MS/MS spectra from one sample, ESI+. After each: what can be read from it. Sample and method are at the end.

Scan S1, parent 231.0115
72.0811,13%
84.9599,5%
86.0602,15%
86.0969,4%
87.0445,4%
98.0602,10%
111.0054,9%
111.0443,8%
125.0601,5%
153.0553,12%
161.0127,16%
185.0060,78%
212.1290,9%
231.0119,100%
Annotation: [M+Na]+ of C6H8O8; best candidate, uncertain: Hydroxycitric acid, O=C(O)CC(O)(C(=O)O)C(O)C(=O)O. Likely class: Carboxylic acids and derivatives. Retention time: 195 s.
Structure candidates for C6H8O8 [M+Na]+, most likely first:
- 0.57 Hydroxycitric acid, O=C(O)CC(O)(C(=O)O)C(O)C(=O)O
- 0.04 (2,3-diformyloxy-2,3-dihydroxypropyl) formate, O=COCC(O)(OC=O)C(O)OC=O
- 0.39 other
Assigned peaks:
- 111.0054: C3H4NaO3+
- 185.0060: C5H6NaO6+ (CH2O2 lost)
- 231.0119: precursor

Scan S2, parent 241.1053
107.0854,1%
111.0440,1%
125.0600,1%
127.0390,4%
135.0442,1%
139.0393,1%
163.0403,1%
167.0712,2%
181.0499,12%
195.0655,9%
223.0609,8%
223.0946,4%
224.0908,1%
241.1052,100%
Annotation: Neutral losses: H2O to 223.0946. Low-mass fragments fit 167.0712 C9H11O3+, 127.0390 C6H7O3+, 107.0854 C8H11+. Retention time: 231 s.

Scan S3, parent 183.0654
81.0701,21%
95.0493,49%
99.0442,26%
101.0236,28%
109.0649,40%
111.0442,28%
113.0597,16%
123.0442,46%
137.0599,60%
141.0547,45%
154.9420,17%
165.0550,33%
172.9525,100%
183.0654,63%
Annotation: The ion is C9H11O4+. Retention time: 425 s.
Assigned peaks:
- 81.0701: C6H9+
- 95.0493: C6H7O+ (C3H4O3 lost)
- 99.0442: C5H7O2+ (C4H4O2 lost)
- 101.0236: C4H5O3+ (C5H6O lost)
- 109.0649: C7H9O+ (C2H2O3 lost)
- 111.0442: C6H7O2+ (C3H4O2 lost)
- 113.0597: C6H9O2+ (C3H2O2 lost)
- 123.0442: C7H7O2+ (C2H4O2 lost)
- 137.0599: C8H9O2+ (CH2O2 lost)
- 141.0547: C7H9O3+ (C2H2O lost)
- 165.0550: C9H9O3+ (H2O lost)
- 183.0654: precursor

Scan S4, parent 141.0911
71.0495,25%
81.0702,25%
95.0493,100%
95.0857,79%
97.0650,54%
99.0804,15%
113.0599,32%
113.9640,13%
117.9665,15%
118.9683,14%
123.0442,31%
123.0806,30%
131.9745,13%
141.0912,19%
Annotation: The ion is C8H13O2+. A better scan would help confirm this. Retention time: 439 s.
Assigned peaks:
- 71.0495: C4H7O+ (C4H6O lost)
- 81.0702: C6H9+ (C2H4O2 lost)
- 95.0493: C6H7O+ (C2H6O lost)
- 95.0857: C7H11+ (CH2O2 lost)
- 97.0650: C6H9O+ (C2H4O lost)
- 99.0804: C6H11O+ (C2H2O lost)
- 113.0599: C6H9O2+ (C2H4 lost)
- 123.0806: C8H11O+ (H2O lost)
- 141.0912: precursor

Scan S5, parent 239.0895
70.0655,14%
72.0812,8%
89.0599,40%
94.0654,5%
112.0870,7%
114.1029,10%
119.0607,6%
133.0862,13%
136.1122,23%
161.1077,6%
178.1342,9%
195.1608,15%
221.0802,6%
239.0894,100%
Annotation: Neutral losses: H2O to 221.0802. Low-mass fragments fit 133.0862 C6H13O3+, 119.0607 C7H7N2+, 114.1029 C5H12N3+, 112.0870 C5H10N3+, 94.0654 C6H8N+, 89.0599 C4H9O2+, 72.0812 C4H10N+, 70.0655 C4H8N+. Retention time: 452 s.

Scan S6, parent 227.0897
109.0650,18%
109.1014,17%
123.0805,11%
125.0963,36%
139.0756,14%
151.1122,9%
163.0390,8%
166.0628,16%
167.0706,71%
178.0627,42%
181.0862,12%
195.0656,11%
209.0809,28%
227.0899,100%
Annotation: Low-mass fragments fit 125.0963 C8H13O+, 109.1014 C8H13+, 109.0650 C7H9O+. Retention time: 479 s.

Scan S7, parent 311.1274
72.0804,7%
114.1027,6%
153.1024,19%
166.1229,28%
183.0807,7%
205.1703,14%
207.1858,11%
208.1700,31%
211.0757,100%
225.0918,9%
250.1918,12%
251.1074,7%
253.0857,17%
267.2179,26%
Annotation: The ion is C19H19O4+. A better scan would help confirm this. Retention time: 490 s.

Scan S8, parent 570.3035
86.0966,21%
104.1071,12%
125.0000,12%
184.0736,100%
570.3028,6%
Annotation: Low-mass fragments fit 104.1071 C5H14NO+, 86.0966 C5H12N+. Ranked ion formulas (unconfirmed): C30H45NNaO8+ (95% of fragment height). Retention time: 538 s.

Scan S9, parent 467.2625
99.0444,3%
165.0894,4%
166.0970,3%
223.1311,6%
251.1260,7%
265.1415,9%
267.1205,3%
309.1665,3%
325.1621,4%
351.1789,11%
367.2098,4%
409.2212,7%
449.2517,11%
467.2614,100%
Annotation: C23H40NaO8+; most likely C23H40O8 as [M+Na]+. No structure assigned. A better scan would help confirm this. Retention time: 569 s.
Assigned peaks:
- 99.0444: C5H7O2+
- 165.0894: C8H14NaO2+
- 223.1311: C11H20NaO3+
- 251.1260: C12H20NaO4+
- 265.1415: C13H22NaO4+
- 267.1205: C12H20NaO5+
- 309.1665: C15H26NaO5+
- 325.1621: C15H26NaO6+
- 351.1789: C17H28NaO6+
- 367.2098: C18H32NaO6+
- 449.2517: C23H38NaO7+ (H2O lost)
- 467.2614: precursor

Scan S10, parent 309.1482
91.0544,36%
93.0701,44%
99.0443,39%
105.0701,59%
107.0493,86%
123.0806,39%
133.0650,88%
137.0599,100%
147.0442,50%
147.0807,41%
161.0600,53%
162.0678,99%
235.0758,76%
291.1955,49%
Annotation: Tentative composition C20H21O3+. Retention time: 574 s.
Structure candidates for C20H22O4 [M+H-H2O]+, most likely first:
- 0.10 Galeon, COc1cc2ccc1Oc1cc(ccc1O)CCC(=O)CCCC2
- 0.90 other
Assigned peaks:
- 91.0544: C7H7+
- 93.0701: C7H9+
- 99.0443: C5H7O2+
- 105.0701: C8H9+
- 107.0493: C7H7O+
- 123.0806: C8H11O+
- 133.0650: C9H9O+
- 137.0599: C8H9O2+
- 147.0442: C9H7O2+
- 147.0807: C10H11O+
- 161.0600: C10H9O2+
- 162.0678: C10H10O2+•
- 235.0758: C16H11O2+ (C4H10O lost)

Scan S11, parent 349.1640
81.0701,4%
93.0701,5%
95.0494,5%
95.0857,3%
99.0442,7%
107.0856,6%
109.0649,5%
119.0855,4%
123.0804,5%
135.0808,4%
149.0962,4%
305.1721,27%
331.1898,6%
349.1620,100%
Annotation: Tentative composition C17H26NaO6+. Retention time: 584 s.
Assigned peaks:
- 81.0701: C6H9+
- 93.0701: C7H9+
- 95.0494: C6H7O+
- 95.0857: C7H11+
- 99.0442: C5H7O2+
- 107.0856: C8H11+
- 109.0649: C7H9O+
- 119.0855: C9H11+
- 123.0804: C8H11O+
- 135.0808: C9H11O+
- 149.0962: C10H13O+
- 305.1721: C16H26NaO4+ (CO2 lost)
- 349.1620: precursor

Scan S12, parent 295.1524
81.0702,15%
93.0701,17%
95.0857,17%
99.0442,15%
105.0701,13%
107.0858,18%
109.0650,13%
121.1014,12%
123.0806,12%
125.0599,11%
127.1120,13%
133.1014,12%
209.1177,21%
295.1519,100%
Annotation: Tentative composition C14H24NaO5+. This ion alone may not settle the call. Retention time: 604 s.
Assigned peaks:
- 81.0702: C6H9+
- 93.0701: C7H9+
- 95.0857: C7H11+
- 99.0442: C5H7O2+
- 105.0701: C8H9+
- 107.0858: C8H11+
- 109.0650: C7H9O+
- 121.1014: C9H13+
- 123.0806: C8H11O+
- 125.0599: C7H9O2+
- 127.1120: C8H15O+
- 133.1014: C10H13+
- 209.1177: C12H17O3+ (C2H7NaO2 lost)
- 295.1519: precursor

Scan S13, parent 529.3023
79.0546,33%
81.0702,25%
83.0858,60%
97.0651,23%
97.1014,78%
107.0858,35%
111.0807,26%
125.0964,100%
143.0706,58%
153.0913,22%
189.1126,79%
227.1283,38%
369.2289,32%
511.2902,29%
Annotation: Tentative composition C27H45O10+. This ion alone may not settle the call. Retention time: 632 s.
Assigned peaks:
- 79.0546: C6H7+
- 81.0702: C6H9+
- 83.0858: C6H11+
- 97.0651: C6H9O+
- 97.1014: C7H13+
- 107.0858: C8H11+
- 111.0807: C7H11O+
- 125.0964: C8H13O+
- 143.0706: C7H11O3+
- 153.0913: C9H13O2+
- 189.1126: C9H17O4+
- 227.1283: C12H19O4+
- 369.2289: C20H33O6+
- 511.2902: C27H43O9+ (H2O lost)

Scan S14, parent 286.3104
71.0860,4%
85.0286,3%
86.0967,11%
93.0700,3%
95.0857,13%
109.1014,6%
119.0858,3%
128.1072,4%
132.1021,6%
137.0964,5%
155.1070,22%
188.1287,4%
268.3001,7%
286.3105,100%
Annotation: Tentative composition C18H40NO+. Retention time: 656 s.

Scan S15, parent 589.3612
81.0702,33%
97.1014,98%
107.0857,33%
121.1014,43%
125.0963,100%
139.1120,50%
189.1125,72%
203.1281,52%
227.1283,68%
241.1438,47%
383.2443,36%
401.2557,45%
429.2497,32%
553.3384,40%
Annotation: Tentative composition C30H53O11+. Retention time: 675 s.
Assigned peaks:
- 81.0702: C6H9+
- 97.1014: C7H13+
- 107.0857: C8H11+
- 121.1014: C9H13+
- 125.0963: C8H13O+
- 139.1120: C9H15O+
- 189.1125: C9H17O4+
- 203.1281: C10H19O4+
- 227.1283: C12H19O4+
- 241.1438: C13H21O4+
- 383.2443: C21H35O6+
- 401.2557: C21H37O7+
- 429.2497: C22H37O8+
- 553.3384: C30H49O9+ (2 H2O lost)

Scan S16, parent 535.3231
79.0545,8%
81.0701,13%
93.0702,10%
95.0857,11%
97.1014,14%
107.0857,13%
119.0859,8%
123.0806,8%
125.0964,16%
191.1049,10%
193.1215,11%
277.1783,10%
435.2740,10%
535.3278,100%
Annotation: Low-mass fragments fit 125.0964 C8H13O+, 123.0806 C8H11O+, 119.0859 C9H11+, 107.0857 C8H11+, 97.1014 C7H13+, 95.0857 C7H11+, 93.0702 C7H9+, 81.0701 C6H9+, 79.0545 C6H7+. Retention time: 681 s.

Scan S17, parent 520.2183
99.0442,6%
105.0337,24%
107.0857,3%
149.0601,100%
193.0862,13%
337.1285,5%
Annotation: C26H34NO10+; most likely C26H30O10 as [M+NH4]+. No structure assigned. A better scan would help confirm this. Retention time: 696 s.
Structure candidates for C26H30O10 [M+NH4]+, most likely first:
- 0.21 O=C(CCC(=O)OCCOCCOC(=O)c1ccccc1)OCCOCCOC(=O)c1ccccc1 (in silico)
- 0.79 other
Assigned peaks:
- 99.0442: C5H7O2+
- 105.0337: C7H5O+
- 149.0601: C9H9O2+
- 193.0862: C11H13O3+
- 337.1285: C17H21O7+

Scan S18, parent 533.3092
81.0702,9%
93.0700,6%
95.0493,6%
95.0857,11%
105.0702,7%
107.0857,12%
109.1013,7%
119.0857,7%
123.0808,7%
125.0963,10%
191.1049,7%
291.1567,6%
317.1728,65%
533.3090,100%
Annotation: Low-mass fragments fit 125.0963 C8H13O+, 123.0808 C8H11O+, 119.0857 C9H11+, 109.1013 C8H13+, 107.0857 C8H11+, 105.0702 C8H9+, 95.0857 C7H11+, 95.0493 C6H7O+, 93.0700 C7H9+, 81.0702 C6H9+. Ranked ion formulas (unconfirmed): C28H46NaO8+ (96% of fragment height). Retention time: 706 s.

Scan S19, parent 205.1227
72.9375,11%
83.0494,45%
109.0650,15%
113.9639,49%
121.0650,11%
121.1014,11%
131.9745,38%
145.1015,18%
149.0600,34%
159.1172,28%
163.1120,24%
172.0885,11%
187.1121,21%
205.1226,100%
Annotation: The ion is C13H17O2+. Retention time: 714 s.
Assigned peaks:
- 83.0494: C5H7O+
- 109.0650: C7H9O+ (C6H8O lost)
- 121.0650: C8H9O+ (C5H8O lost)
- 121.1014: C9H13+ (C4H4O2 lost)
- 145.1015: C11H13+ (C2H4O2 lost)
- 149.0600: C9H9O2+ (C4H8 lost)
- 159.1172: C12H15+ (CH2O2 lost)
- 163.1120: C11H15O+ (C2H2O lost)
- 172.0885: C12H12O+•
- 187.1121: C13H15O+ (H2O lost)
- 205.1226: precursor

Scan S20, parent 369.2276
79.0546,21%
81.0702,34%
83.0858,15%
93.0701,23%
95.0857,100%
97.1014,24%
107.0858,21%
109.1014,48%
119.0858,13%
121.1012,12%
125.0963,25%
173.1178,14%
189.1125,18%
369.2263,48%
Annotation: Tentative composition C20H33O6+. This ion alone may not settle the call. Retention time: 715 s.
Assigned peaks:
- 79.0546: C6H7+
- 81.0702: C6H9+
- 83.0858: C6H11+
- 93.0701: C7H9+
- 95.0857: C7H11+
- 97.1014: C7H13+
- 107.0858: C8H11+
- 109.1014: C8H13+
- 119.0858: C9H11+
- 121.1012: C9H13+
- 125.0963: C8H13O+
- 173.1178: C9H17O3+
- 189.1125: C9H17O4+
- 369.2263: precursor

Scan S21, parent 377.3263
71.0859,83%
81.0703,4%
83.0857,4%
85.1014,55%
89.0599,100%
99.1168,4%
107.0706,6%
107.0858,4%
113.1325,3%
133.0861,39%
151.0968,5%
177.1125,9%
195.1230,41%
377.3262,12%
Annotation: Tentatively 2-[2-[2-(2-tridecoxyethoxy)ethoxy]ethoxy]ethanol, CCCCCCCCCCCCCOCCOCCOCCOCCO or a related isomer (C21H44O5, [M+H]+). Likely class: Organooxygen compounds. Retention time: 792 s.
Structure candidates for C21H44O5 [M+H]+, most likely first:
- 0.56 2-[2-[2-(2-tridecoxyethoxy)ethoxy]ethoxy]ethanol, CCCCCCCCCCCCCOCCOCCOCCOCCO
- 0.44 other
Assigned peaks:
- 71.0859: C5H11+
- 81.0703: C6H9+
- 85.1014: C6H13+
- 99.1168: C7H15+
- 107.0706: C4H11O3+
- 151.0968: C6H15O4+
- 195.1230: C8H19O5+
- 377.3262: precursor

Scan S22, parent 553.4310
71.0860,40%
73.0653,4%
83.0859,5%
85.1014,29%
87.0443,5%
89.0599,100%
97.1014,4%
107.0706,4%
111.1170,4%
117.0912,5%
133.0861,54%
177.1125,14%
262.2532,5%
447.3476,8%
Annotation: C29H61O9+; most likely C29H60O9 as [M+H]+. No structure assigned. Retention time: 795 s.
Structure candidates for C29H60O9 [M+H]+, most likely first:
- 0.14 CCCCCCCCCCCC(C)OCCOCCOCCOCCOCCOCCOCCOCCO
- 0.11 CCCCCCCCCCCCCOCCOCCOCCOCCOCCOCCOCCOCCO
- 0.75 other
Assigned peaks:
- 71.0860: C5H11+
- 73.0653: C4H9O+
- 83.0859: C6H11+
- 85.1014: C6H13+
- 87.0443: C4H7O2+
- 89.0599: C4H9O2+
- 117.0912: C6H13O2+
- 133.0861: C6H13O3+
- 177.1125: C8H17O4+

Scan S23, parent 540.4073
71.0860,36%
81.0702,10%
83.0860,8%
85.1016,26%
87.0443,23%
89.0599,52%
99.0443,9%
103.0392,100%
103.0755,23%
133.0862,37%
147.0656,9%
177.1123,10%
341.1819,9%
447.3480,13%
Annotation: Low-mass fragments fit 133.0862 C6H13O3+, 103.0755 C5H11O2+, 103.0392 C4H7O3+, 99.0443 C5H7O2+, 89.0599 C4H9O2+, 87.0443 C4H7O2+, 85.1016 C6H13+, 83.0860 C6H11+, 81.0702 C6H9+, 71.0860 C5H11+. Retention time: 851 s.

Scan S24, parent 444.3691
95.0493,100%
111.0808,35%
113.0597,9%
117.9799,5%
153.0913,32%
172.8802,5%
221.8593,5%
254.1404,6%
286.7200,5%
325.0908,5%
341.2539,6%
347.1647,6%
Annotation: Ranked ion formulas (unconfirmed): C25H50NO5+ (57% of fragment height). Assuming C25H50NO5+: fragments: 153.0913 C9H13O2+, 113.0597 C6H9O2+, 111.0808 C7H11O+, 95.0493 C6H7O+. Retention time: 874 s.

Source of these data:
Organism: Solanum lycopersicum
MS platform: Q Exactive
Study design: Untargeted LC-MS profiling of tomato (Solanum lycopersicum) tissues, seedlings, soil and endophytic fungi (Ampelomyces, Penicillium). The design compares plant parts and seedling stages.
This injection: extract: methanol-water (1:1); material: Core; method: Scherzo column, positive ESI, Q Exactive
Study: Tomato Endophyte Positive Mode
MassIVE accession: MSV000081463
